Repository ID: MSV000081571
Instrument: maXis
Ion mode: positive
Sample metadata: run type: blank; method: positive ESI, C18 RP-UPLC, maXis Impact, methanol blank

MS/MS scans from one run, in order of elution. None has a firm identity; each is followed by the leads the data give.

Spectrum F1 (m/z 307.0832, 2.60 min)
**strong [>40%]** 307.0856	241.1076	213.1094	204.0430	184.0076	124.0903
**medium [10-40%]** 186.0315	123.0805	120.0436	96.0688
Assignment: C13H15N4O3S+; most likely C13H14N4O3S as [M+H]+. No structure assigned.
Peak formulas, by exact mass: 307.0856: C13H15N4O3S+ precursor; 241.1076: C13H13N4O+ loss of H2O2S; 186.0315: C11H6O3+•; 123.0805: C8H11O+; 120.0436: C7H6NO+
Possible structures for C13H14N4O3S [M+H]+ (probability): 0.05 Cc1cc(C)nc(NS(=O)(=O)c2ccc(NC=O)cc2)n1; 0.05 formylsulfamethin, Cc1cc(NS(=O)(=O)c2ccc(NC=O)cc2)nc(C)n1; 0.03 C=Nc1ccc(S(=O)(=O)Nc2nc(C)cc(C)n2)cc1O (in silico); 0.87 none of these

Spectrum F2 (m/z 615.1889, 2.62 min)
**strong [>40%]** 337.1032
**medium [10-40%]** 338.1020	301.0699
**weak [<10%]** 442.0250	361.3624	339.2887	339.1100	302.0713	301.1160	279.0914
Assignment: No confident formula. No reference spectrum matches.

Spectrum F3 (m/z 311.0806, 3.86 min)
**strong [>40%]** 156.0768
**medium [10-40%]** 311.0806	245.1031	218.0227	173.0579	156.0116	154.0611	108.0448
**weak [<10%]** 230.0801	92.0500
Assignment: Likely Sulfadimethoxine, COc1cc(NS(=O)(=O)c2ccc(N)cc2)nc(OC)n1 (C12H14N4O4S, [M+H]+). Class: Benzene and substituted derivatives.
Peak formulas, by exact mass: 311.0806: C12H15N4O4S+ precursor; 245.1031: C12H13N4O2+ loss of H2O2S; 218.0227: C6H8N3O4S+ from *S(=O)(=O)Nc1cc(OC)nc(OC)n1; 173.0579: C9H7N3O+•; 156.0768: C6H10N3O2+ from *Nc1cc(OC)nc(OC)n1; 156.0116: C6H6NO2S+ from *S(=O)(=O)c1ccc(N)cc1; 154.0611: C6H8N3O2+ from *Nc1cc(OC)nc(OC)n1; 108.0448: C6H6NO+; 92.0500: C6H6N+ from *c1ccc(N)cc1
Possible structures for C12H14N4O4S [M+H]+ (probability): 0.79 Sulfadimethoxine, COc1cc(NS(=O)(=O)c2ccc(N)cc2)nc(OC)n1; 0.09 sulphamoprine, COc1cc(OC)nc(NS(=O)(=O)c2ccc(N)cc2)n1; 0.05 Sulfadoxine, COc1ncnc(NS(=O)(=O)c2ccc(N)cc2)c1OC; 0.07 none of these

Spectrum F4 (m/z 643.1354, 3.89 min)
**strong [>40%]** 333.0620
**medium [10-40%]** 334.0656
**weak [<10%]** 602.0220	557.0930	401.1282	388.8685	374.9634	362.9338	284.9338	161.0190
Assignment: Tentative composition C24H28N8NaO8S2+. A better scan would help confirm this.
Peak formulas, by exact mass: 557.0930: C23H21N6O7S2+ loss of CH7N2NaO

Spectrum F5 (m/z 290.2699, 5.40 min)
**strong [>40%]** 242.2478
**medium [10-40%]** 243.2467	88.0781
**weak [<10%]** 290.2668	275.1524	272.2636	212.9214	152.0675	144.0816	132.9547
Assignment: The ion is C16H36NO3+. A better scan would help confirm this.
Peak formulas, by exact mass: 290.2668: C16H36NO3+ precursor; 242.2478: C15H32NO+ loss of CH4O2

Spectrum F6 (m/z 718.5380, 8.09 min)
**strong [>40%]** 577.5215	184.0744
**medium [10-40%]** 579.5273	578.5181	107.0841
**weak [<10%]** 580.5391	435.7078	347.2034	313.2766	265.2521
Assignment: The ion is C39H77NO8P+. Class: Glycerophospholipids. A better scan would help confirm this.
Peak formulas, by exact mass: 577.5215: C37H69O4+; 265.2521: C18H33O+

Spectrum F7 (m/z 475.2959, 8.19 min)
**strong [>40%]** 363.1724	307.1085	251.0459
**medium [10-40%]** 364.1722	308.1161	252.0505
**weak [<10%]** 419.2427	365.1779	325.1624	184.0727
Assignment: C28H44O4P+; most likely C28H43O4P as [M+H]+. No structure assigned. Class: Organic phosphoric acids and derivatives.
Peak formulas, by exact mass: 363.1724: C20H28O4P+; 308.1161: C16H21O4P+•; 307.1085: C16H20O4P+; 251.0459: C12H12O4P+
Possible structures for C28H43O4P [M+H]+ (probability): 0.30 bis(2,4-ditert-butylphenyl) hydrogen phosphate, CC(C)(C)c1ccc(OP(=O)(O)Oc2ccc(C(C)(C)C)cc2C(C)(C)C)c(C(C)(C)C)c1; 0.07 bis(2,6-ditert-butylphenyl) hydrogen phosphate, CC(C)(C)c1cccc(C(C)(C)C)c1OP(=O)(O)Oc1c(C(C)(C)C)cccc1C(C)(C)C; 0.04 CC(C)(C)CC(C)(C)c1ccc(OP(=O)(O)Oc2ccc(C(C)(C)CC(C)(C)C)cc2)cc1; 0.03 bis(3,5-ditert-butylphenyl) hydrogen phosphate, CC(C)(C)c1cc(OP(=O)(O)Oc2cc(C(C)(C)C)cc(C(C)(C)C)c2)cc(C(C)(C)C)c1; 0.56 none of these

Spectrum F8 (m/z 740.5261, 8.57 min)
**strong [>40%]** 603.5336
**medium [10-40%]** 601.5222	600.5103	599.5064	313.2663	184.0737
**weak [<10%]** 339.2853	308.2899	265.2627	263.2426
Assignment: Tentative composition C41H75NO8P+. Class: Glycerophospholipids.
Peak formulas, by exact mass: 603.5336: C39H71O4+; 601.5222: C39H69O4+; 599.5064: C39H67O4+; 184.0737: C5H15NO4P+

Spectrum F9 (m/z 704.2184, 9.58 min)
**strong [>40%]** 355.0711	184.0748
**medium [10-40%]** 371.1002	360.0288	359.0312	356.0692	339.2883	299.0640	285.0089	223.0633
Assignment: Reads as siloxane background ion.

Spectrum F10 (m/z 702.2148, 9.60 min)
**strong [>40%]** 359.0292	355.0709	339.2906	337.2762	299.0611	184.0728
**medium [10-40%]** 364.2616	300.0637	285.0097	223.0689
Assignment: Reads as siloxane background ion.

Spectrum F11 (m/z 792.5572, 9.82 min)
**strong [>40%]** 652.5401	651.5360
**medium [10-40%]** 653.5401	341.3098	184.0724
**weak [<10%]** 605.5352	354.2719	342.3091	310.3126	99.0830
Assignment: Tentative composition C45H79NO8P+. Class: Glycerophospholipids.
Peak formulas, by exact mass: 651.5360: C43H71O4+; 184.0724: C5H15NO4P+

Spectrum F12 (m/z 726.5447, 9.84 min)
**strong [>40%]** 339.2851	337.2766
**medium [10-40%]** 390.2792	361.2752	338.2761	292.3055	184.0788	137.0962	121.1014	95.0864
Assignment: C41H77NO7P+; most likely C41H76NO7P as [M+H]+. No structure assigned. Class: Glycerophospholipids.
Peak formulas, by exact mass: 390.2792: C27H36NO+; 361.2752: C23H37O3+; 337.2766: C24H35N+•; 137.0962: C9H13O+; 121.1014: C9H13+; 95.0864: C7H11+

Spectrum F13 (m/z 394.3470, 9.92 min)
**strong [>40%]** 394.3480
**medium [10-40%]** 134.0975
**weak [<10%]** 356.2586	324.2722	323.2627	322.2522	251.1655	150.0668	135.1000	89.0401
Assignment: The ion is C28H44N+. A better scan would help confirm this.

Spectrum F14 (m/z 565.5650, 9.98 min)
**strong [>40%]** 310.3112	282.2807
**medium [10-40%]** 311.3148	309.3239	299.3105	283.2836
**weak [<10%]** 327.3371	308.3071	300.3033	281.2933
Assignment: The ion is C36H73N2O2+. A better scan would help confirm this.

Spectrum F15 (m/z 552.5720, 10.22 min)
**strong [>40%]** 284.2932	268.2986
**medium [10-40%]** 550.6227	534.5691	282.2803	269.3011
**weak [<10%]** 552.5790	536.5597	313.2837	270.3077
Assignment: C36H74NO2+; most likely C36H73NO2 as [M+H]+. No structure assigned. A better scan would help confirm this.
Peak formulas, by exact mass: 284.2932: C18H38NO+; 282.2803: C18H36NO+; 268.2986: C18H38N+
Possible structures for C36H73NO2 [M+H]+ (probability): 0.23 N-[(2S,3R)-3-hydroxyoctadecan-2-yl]octadecanamide, CCCCCCCCCCCCCCCCCC(=O)NC(C)C(O)CCCCCCCCCCCCCCC; 0.06 N-(12-hydroxyoctadecyl)octadecanamide, CCCCCCCCCCCCCCCCCC(=O)NCCCCCCCCCCCC(O)CCCCCC; 0.71 none of these

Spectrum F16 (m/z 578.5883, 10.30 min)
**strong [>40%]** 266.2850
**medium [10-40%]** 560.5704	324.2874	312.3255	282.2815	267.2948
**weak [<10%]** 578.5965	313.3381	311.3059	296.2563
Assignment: C38H76NO2+; most likely C38H77NO3 as [M+H-H2O]+. No structure assigned.
Peak formulas, by exact mass: 312.3255: C20H42NO+; 266.2850: C18H36N+

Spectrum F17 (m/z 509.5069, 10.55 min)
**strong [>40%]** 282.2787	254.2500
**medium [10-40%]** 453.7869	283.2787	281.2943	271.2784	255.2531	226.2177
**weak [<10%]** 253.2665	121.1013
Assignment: Tentative composition C32H65N2O2+. A better scan would help confirm this.

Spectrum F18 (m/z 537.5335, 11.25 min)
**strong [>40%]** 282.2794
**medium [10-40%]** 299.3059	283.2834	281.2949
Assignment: Tentatively N-[2-(hexadecanoylamino)ethyl]hexadecanamide, CCCCCCCCCCCCCCCC(=O)NCCNC(=O)CCCCCCCCCCCCCCC or a related isomer (C34H68N2O2, [M+H]+). Class: Fatty Acyls.
Peak formulas, by exact mass: 299.3059: C18H39N2O+; 282.2794: C18H36NO+; 281.2949: C18H37N2+
Possible structures for C34H68N2O2 [M+H]+ (probability): 0.68 N-[2-(hexadecanoylamino)ethyl]hexadecanamide, CCCCCCCCCCCCCCCC(=O)NCCNC(=O)CCCCCCCCCCCCCCC; 0.32 none of these

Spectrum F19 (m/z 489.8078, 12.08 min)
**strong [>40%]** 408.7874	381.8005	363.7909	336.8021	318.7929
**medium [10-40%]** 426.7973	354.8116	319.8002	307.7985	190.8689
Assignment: Reads as inorganic or metal-containing ion.

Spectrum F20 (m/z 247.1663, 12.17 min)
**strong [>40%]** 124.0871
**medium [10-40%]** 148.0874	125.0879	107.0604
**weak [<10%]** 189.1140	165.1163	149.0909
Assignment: Tentative composition C12H19N6+.
Peak formulas, by exact mass: 189.1140: C10H13N4+ loss of C2H6N2; 148.0874: C8H10N3+ loss of C4H9N3; 124.0871: C6H10N3+; 107.0604: C6H7N2+

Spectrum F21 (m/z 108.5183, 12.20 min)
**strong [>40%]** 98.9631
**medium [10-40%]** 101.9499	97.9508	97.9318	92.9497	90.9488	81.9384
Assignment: Reads as inorganic or metal-containing ion.

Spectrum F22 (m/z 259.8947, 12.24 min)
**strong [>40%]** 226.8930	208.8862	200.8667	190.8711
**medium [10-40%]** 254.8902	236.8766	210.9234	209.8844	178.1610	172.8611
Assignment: Reads as inorganic or metal-containing ion.

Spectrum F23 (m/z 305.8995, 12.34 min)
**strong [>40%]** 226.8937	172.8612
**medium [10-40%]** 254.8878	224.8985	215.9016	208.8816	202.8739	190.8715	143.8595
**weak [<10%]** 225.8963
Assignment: Reads as inorganic or metal-containing ion.

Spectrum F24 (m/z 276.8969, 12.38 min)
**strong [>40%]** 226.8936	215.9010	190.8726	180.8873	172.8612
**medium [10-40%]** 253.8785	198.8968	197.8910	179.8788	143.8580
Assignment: Reads as inorganic or metal-containing ion.

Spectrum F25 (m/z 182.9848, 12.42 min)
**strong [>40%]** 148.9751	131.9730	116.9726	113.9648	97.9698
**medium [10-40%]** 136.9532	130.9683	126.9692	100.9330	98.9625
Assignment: Reads as inorganic or metal-containing ion.

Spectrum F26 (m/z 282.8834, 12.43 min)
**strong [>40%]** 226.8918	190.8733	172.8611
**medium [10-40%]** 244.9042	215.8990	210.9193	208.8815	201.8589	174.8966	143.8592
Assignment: Reads as inorganic or metal-containing ion.
